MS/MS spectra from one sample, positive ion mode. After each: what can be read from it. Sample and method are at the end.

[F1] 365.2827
240.236 100
307.277 97 (C19H35N2O+ loss of H3NaO2)
262.217 44
365.282 34
126.054 23
241.239 19
308.280 18
263.221 6
183.177 5
Call: Composition C19H38N2NaO3+; not identified further. Class: Carboxylic acids and derivatives. Confidence 0.98. Observed at 318 s.

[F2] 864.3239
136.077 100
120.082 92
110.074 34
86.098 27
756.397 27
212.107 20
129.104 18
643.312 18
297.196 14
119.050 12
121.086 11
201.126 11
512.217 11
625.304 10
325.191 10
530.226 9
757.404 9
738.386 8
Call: Low-mass fragments fit 129.104 C6H13N2O+, 86.098 C5H12N+. No confident formula. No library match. Observed at 284 s.

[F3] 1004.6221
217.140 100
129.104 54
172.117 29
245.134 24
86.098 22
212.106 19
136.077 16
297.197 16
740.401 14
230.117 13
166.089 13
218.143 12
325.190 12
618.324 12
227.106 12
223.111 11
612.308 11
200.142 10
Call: Low-mass fragments fit 86.098 C5H12N+. No confident formula. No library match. Observed at 278 s.

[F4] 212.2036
212.203 100 (precursor)
155.145 37 (C10H19O+ loss of C3H7N)
95.087 11 (C7H11+ loss of C6H15NO)
85.102 9 (C6H13+ loss of C7H13NO)
137.134 5 (C10H17+ loss of C3H9NO)
81.071 5 (C6H9+ loss of C7H17NO)
71.087 2 (C5H11+ loss of C8H15NO)
156.148 2
Call: Ion formula probably C13H26NO+. This scan alone may not settle the call. Confidence 0.83. Observed at 279 s.

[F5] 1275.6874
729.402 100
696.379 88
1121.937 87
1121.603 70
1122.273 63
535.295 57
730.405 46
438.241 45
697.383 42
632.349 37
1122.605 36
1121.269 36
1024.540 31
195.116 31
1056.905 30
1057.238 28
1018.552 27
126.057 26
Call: Low-mass fragments fit 126.057 C6H8NO2+. No confident formula. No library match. Observed at 276 s.

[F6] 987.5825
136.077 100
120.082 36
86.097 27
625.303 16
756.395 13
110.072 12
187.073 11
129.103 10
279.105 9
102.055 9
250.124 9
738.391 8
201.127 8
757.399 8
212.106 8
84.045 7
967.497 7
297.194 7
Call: Low-mass fragments fit 102.055 C4H8NO2+, 86.097 C5H12N+. No confident formula. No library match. Observed at 304 s.

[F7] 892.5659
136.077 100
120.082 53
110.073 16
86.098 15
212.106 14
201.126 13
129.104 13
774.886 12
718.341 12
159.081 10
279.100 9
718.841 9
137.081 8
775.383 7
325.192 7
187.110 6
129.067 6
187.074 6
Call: Low-mass fragments fit 129.104 C6H13N2O+, 86.098 C5H12N+. No confident formula. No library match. Observed at 291 s.

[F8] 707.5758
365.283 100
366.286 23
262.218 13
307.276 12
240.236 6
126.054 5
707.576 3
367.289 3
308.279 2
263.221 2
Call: Ranked ion formulas (unconfirmed): C38H79N2O9+ (88% of fragment height). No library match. Observed at 319 s.

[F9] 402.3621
283.266 100 (C18H35O2+ loss of C5H13NO2)
400.347 46
284.269 23
85.029 22 (C4H5O2+)
402.365 10
144.101 9 (C7H14NO2+)
296.297 8 (C19H38NO+ loss of C4H10O3)
184.078 7
341.277 5
297.301 5
Call: Ion formula probably C23H48NO4+. This scan alone may not settle the call. Confidence 0.60. Observed at 405 s.

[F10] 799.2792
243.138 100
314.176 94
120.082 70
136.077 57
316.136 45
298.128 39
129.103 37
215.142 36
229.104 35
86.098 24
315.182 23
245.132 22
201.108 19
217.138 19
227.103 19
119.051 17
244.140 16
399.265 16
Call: Low-mass fragments fit 86.098 C5H12N+. No confident formula. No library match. Observed at 283 s.

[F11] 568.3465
184.076 100
104.108 26 (C5H14NO+)
507.255 19
568.345 17 (precursor)
125.002 6
185.078 6
550.335 5 (C30H49NO6P+ loss of H2O)
508.257 5
86.097 5 (C5H12N+)
146.984 3
105.111 2
551.337 2
566.326 2
258.112 2
Call: Tentatively the lipid LPC 22:6 (C30H50NO7P, [M+H]+). Confidence 0.54. Observed at 385 s.

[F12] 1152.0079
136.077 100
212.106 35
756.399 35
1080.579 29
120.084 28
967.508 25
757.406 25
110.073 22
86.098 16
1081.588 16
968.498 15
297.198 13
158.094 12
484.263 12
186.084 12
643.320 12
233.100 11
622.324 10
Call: Low-mass fragments fit 86.098 C5H12N+. No confident formula. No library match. Observed at 287 s.

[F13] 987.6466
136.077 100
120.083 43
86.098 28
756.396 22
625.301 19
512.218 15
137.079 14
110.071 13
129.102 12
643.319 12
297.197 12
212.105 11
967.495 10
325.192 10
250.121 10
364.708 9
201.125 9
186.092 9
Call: Low-mass fragments fit 86.098 C5H12N+. No confident formula. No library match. Observed at 298 s.

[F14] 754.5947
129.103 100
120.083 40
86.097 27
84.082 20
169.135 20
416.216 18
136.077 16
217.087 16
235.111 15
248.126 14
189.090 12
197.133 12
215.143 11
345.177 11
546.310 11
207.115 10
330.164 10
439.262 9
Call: Low-mass fragments fit 86.097 C5H12N+, 84.082 C5H10N+. No confident formula. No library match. Observed at 317 s.

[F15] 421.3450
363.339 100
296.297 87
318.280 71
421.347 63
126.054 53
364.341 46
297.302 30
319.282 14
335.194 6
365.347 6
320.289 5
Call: Ranked ion formulas (unconfirmed): C25H45N2O3+ (82% of fragment height). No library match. Observed at 394 s.

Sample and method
Organism: Homo sapiens
Acquired on: maXis
Run details: extract: methanol; treatment: after tooth brushing; time: time point 8; material: saliva
Title: SEED - Saliva Metabolomics
